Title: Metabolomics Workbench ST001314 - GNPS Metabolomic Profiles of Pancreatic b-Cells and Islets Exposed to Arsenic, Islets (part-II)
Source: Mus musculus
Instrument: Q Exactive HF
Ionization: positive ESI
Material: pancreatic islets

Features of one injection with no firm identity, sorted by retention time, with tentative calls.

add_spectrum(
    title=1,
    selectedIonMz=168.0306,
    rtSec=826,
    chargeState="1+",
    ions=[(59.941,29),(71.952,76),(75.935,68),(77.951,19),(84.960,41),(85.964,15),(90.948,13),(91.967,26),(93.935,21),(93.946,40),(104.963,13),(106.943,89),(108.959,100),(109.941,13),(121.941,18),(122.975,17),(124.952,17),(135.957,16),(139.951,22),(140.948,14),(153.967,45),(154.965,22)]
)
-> Reads as inorganic or metal-containing ion. Confidence 0.80.

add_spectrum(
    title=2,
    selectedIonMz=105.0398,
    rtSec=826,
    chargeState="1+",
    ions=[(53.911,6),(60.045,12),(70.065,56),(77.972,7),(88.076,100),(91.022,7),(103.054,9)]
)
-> No confident formula. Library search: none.

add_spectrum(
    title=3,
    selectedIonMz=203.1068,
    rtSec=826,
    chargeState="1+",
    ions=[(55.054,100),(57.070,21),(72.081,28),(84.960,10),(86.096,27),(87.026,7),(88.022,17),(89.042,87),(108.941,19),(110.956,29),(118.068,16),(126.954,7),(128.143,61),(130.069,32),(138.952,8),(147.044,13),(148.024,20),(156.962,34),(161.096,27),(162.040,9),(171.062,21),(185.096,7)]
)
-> Neutral losses: C2H2O to 161.096, C4H8 to 147.044. No confident formula. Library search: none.

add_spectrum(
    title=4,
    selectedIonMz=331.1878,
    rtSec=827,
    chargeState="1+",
    ions=[(84.959,3),(98.985,14),(111.044,1,"C6H7O2+"),(174.991,2),(176.989,3),(223.065,1),(275.123,1),(295.138,1),(299.044,1),(299.162,19,"C17H24NaO3+ (loss of CH4O)"),(300.170,2),(301.172,1),(317.162,2),(331.189,100,"C18H28NaO4+ precursor")]
)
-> Best ion formula, uncertain: C18H28NaO4+. A better scan would help confirm this. Confidence 0.77.
Structure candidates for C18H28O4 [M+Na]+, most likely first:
- Paecilocin B, CCCCCCCCC1(OC)OC(OC)c2c(O)cccc21: 0.18
- other: 0.82

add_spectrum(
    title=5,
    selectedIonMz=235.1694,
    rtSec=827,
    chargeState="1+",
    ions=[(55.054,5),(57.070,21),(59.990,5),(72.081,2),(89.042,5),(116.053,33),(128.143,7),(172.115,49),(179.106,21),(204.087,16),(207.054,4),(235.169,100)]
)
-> Composition C15H23O2+; not identified further. Possibly formed in the source.

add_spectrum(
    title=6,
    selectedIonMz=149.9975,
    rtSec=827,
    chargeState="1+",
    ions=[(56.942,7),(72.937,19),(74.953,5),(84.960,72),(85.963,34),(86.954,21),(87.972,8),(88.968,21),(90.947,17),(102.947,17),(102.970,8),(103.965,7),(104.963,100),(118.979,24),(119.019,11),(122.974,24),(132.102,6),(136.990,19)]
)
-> Reads as inorganic or metal-containing ion. Confidence 0.80.

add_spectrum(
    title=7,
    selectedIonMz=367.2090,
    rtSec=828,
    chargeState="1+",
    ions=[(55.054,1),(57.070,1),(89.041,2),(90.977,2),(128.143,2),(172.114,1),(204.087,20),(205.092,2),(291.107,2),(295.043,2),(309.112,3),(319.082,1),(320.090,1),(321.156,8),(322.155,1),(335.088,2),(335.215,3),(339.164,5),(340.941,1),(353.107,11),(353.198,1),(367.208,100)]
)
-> Composition C18H32NaO6+; not identified further. This ion alone may not settle the call.

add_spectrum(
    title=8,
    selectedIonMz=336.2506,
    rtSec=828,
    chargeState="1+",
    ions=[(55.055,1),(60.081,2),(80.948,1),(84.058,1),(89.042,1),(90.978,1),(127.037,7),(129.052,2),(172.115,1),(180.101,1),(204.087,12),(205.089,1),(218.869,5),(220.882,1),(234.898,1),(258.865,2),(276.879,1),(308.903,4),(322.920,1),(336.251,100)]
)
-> No confident formula. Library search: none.

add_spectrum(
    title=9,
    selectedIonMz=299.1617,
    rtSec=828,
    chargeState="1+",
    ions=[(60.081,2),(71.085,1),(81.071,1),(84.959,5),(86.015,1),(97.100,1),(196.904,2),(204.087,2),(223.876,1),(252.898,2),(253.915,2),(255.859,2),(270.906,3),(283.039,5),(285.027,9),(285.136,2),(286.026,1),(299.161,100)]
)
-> Composition C17H24NaO3+; not identified further. This ion alone may not settle the call.

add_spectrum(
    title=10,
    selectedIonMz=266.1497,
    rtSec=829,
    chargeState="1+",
    ions=[(56.013,7,"C2H2NO+"),(57.070,9,"C4H9+"),(81.070,23,"C6H9+"),(84.044,40,"C4H6NO+"),(84.959,17),(125.931,5),(127.050,74,"C5H7N2O2+"),(130.025,28,"C3H4N3O3+"),(140.894,10),(158.906,13),(170.056,11,"C6H8N3O3+ (loss of C7H12)"),(176.918,7),(206.927,29),(210.087,100,"C9H12N3O3+ (loss of C4H8)"),(218.192,12),(220.945,11),(221.996,8),(224.935,13),(237.908,29),(238.956,8),(251.922,12),(255.917,6)]
)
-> C13H20N3O3+; most likely C13H19N3O3 as [M+H]+. No structure assigned. Confidence 0.74.
Structure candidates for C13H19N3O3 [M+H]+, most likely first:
- C=CCn1c(=O)n(CC=C)c(=O)n(C(C)(C)C)c1=O (in silico): 0.10
- 1-butyl-3,5-bis(prop-2-enyl)-1,3,5-triazinane-2,4,6-trione, C=CCn1c(=O)n(CC=C)c(=O)n(CCCC)c1=O: 0.04
- other: 0.86

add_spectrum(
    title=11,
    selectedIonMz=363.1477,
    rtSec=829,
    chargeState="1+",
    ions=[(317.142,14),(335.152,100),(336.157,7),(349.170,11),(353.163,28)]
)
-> Neutral losses: CO to 335.152, CH2O2 to 317.142. Ranked ion formulas (unconfirmed): C16H27O7S+ 0.32. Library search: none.

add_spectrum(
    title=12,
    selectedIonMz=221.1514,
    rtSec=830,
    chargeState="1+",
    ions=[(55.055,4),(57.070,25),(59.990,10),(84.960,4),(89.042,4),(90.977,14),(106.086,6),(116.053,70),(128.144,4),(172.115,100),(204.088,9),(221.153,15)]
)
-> No confident formula. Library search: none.

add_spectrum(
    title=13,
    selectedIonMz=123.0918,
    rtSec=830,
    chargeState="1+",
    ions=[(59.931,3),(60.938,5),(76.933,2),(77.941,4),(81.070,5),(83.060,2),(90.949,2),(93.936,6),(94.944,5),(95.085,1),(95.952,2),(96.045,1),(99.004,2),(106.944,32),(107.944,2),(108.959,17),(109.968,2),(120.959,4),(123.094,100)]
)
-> No confident formula. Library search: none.

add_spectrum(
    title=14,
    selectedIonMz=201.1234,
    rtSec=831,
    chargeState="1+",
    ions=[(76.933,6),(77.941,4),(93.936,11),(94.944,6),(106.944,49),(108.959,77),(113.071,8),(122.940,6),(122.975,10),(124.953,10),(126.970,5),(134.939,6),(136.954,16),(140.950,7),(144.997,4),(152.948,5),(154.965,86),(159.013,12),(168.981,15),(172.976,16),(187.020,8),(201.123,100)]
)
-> Reads as inorganic or metal-containing ion. Confidence 0.80.

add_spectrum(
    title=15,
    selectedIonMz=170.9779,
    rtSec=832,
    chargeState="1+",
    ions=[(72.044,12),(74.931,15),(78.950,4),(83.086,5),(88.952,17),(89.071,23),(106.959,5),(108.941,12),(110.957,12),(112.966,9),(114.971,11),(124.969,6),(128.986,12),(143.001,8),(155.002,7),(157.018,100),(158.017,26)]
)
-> Neutral losses: C2H4O2 to 110.957. No confident formula. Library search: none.

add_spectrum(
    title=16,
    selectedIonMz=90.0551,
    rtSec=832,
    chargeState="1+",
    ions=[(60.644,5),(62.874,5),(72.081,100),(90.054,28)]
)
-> Composition C3H8NO2+; not identified further. A better scan would help confirm this. Some main peaks are unassigned, so the spectrum may be mixed.

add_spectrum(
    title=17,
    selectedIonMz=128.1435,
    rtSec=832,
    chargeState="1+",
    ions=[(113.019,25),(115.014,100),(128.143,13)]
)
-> Best ion formula, uncertain: C8H18N+. Some main peaks are unassigned, so the spectrum may be mixed.

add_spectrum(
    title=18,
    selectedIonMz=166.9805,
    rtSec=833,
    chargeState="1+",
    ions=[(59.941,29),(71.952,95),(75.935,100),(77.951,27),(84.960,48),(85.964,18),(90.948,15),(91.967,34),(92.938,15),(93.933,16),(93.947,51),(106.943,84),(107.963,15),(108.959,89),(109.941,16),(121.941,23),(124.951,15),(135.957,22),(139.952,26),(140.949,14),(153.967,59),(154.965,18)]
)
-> Reads as inorganic or metal-containing ion. Confidence 0.80.

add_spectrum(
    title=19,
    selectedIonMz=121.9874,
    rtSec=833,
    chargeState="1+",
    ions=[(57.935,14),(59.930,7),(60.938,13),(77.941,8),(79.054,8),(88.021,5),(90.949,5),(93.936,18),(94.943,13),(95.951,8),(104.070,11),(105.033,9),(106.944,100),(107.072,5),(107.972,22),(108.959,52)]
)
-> Reads as inorganic or metal-containing ion. Confidence 0.80.

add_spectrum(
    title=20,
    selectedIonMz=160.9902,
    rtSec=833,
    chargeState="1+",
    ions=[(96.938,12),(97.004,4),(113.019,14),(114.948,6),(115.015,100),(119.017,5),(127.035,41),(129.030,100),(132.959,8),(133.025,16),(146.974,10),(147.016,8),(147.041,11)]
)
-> Probably not a sample metabolite as such: magnesium adduct ion, MgC7H5OS+. Confidence 0.63.

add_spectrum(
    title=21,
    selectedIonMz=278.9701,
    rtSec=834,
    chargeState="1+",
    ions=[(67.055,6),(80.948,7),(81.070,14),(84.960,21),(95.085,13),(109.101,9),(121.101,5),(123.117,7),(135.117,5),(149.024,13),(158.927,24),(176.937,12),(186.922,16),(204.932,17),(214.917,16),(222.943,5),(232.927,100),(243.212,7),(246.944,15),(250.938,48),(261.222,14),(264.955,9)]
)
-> Reads as inorganic or metal-containing ion. Confidence 0.80.

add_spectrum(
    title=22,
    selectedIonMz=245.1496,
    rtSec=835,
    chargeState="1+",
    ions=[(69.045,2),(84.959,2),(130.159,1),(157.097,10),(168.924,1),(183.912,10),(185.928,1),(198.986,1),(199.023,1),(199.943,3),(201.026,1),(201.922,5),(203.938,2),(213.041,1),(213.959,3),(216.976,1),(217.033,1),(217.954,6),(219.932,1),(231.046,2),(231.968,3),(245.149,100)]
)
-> No confident formula. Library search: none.
